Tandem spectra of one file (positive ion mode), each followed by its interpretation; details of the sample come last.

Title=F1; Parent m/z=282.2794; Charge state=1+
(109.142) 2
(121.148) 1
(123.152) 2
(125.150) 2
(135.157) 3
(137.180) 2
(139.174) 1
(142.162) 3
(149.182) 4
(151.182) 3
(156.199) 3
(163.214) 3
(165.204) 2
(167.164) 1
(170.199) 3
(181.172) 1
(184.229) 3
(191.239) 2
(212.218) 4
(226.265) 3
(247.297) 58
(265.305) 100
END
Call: Ion formula C18H36NO+; adduct and structure open. A better scan would help confirm this. Some main peaks are unassigned, so the spectrum may be mixed. Retention time: 9.6 min.

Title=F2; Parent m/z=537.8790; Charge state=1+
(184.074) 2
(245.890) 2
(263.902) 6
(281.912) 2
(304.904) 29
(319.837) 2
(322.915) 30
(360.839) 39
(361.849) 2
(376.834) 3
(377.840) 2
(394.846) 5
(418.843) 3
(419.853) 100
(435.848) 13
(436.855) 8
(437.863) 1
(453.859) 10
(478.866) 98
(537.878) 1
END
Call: Reads as inorganic or metal-containing ion. Confidence 0.80. Retention time: 9.6 min.

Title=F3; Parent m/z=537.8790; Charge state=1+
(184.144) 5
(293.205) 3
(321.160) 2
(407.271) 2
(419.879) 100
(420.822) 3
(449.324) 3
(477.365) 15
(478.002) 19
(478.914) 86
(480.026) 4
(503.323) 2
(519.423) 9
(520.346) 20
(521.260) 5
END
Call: Reads as inorganic or metal-containing ion. A better scan would help confirm this. Confidence 0.78. Retention time: 9.6 min.

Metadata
Organism: Homo sapiens
Instrument: LTQ Velos ETD
Preparation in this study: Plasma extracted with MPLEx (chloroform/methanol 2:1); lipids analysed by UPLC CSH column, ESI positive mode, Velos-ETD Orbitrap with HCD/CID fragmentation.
Material: blood plasma
Clinical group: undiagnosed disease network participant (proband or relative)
Method: LC-MS/MS lipidomics, positive mode
Study: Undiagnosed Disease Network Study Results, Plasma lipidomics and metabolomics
